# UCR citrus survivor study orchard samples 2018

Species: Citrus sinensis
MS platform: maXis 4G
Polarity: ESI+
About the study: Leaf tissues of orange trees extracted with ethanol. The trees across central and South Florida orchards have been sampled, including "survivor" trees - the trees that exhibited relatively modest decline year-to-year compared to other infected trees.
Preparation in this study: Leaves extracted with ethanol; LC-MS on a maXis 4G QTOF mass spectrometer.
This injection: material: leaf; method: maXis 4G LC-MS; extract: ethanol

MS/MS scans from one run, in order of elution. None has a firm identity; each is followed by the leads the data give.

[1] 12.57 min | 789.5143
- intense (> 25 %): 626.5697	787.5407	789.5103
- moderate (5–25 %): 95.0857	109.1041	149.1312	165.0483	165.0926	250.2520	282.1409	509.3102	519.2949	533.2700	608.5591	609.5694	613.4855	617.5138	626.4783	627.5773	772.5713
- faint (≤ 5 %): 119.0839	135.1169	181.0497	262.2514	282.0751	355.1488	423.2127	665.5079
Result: Ion formula probably C45H73O11+.

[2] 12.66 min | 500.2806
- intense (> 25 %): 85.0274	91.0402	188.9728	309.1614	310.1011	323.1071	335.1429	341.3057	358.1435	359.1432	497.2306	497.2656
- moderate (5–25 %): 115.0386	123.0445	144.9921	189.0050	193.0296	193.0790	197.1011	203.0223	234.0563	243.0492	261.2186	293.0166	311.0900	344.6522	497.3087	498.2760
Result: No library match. No formula scored well. Fragments with one fitting formula: 123.0445 C7H7O2+, 115.0386 C5H7O3+.

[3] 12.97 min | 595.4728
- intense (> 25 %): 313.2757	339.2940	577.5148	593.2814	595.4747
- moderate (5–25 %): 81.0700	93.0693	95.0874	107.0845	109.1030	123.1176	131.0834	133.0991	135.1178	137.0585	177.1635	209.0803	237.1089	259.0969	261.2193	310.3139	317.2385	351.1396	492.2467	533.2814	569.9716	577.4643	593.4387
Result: Ion formula probably C39H63O4+.

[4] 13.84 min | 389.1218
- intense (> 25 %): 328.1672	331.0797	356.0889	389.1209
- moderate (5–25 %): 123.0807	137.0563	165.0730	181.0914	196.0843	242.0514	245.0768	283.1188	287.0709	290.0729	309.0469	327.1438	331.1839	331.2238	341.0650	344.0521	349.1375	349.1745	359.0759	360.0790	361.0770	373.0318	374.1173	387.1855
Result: Ion formula probably C20H21O8+. A better scan would help confirm this.

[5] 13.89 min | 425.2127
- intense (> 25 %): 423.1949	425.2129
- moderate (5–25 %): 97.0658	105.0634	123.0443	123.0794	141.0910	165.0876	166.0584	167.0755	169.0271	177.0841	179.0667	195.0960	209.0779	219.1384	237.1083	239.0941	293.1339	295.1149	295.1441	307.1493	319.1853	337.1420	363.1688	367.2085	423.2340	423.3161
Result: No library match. No formula scored well. Fragments with one fitting formula: 141.0910 C8H13O2+, 123.0443 C7H7O2+.

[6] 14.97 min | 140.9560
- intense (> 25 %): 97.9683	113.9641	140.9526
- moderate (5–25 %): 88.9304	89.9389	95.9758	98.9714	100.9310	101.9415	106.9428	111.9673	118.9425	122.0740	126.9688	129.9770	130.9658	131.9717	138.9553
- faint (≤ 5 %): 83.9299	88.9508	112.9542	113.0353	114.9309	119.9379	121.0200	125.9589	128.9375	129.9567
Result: Reads as inorganic or metal-containing ion. Estimated probability 0.65.
